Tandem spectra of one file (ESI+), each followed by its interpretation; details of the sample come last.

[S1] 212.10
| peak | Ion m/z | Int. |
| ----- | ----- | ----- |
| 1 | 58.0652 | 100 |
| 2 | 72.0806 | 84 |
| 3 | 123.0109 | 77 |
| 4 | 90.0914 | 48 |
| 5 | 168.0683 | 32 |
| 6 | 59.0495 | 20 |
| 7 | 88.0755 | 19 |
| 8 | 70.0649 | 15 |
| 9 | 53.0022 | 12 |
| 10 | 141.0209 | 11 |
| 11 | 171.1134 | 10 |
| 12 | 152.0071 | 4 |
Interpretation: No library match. No confident formula. Low-mass fragments fit 90.0914 C4H12NO+, 88.0755 C4H10NO+, 72.0806 C4H10N+, 70.0649 C4H8N+, 59.0495 C3H7O+, 58.0652 C3H8N+. Possible markers: 70.0649 (proline immonium). RT = 1.8 min

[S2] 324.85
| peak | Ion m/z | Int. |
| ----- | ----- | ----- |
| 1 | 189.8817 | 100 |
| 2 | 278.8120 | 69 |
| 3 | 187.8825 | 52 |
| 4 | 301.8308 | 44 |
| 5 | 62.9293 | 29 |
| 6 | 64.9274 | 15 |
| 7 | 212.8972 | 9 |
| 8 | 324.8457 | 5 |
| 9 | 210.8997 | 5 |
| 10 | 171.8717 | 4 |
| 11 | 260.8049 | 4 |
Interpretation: Likely inorganic or metal-containing ion. (p = 0.80). RT = 1.9 min

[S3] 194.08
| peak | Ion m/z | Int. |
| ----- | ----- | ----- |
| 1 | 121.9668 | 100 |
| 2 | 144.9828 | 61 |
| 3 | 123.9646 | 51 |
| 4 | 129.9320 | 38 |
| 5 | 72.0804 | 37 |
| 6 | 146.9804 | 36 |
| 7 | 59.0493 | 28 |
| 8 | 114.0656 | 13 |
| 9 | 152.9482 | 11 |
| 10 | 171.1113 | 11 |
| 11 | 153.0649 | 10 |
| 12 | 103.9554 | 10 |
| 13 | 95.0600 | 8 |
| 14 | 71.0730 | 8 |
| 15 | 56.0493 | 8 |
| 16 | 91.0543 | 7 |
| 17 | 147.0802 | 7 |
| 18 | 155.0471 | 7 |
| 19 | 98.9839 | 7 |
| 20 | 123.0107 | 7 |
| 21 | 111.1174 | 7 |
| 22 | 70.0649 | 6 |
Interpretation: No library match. No confident formula. Low-mass fragments fit 147.0802 C10H11O+, 91.0543 C7H7+, 72.0804 C4H10N+, 70.0649 C4H8N+, 59.0493 C3H7O+, 56.0493 C3H6N+. RT = 1.8 min

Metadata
Organism or sample type: Homo sapiens
Acquired on: Q Exactive
Study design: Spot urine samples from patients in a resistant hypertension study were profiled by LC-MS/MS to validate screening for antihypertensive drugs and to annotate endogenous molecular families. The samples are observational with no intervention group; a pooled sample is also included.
Material: urine
Method: pHILIC, Q Exactive, positive mode MS/MS
Clinical group: resistant hypertension patients
Extract: chloroform/methanol/water (1:3:1)
Smoking: NonSmoker
Data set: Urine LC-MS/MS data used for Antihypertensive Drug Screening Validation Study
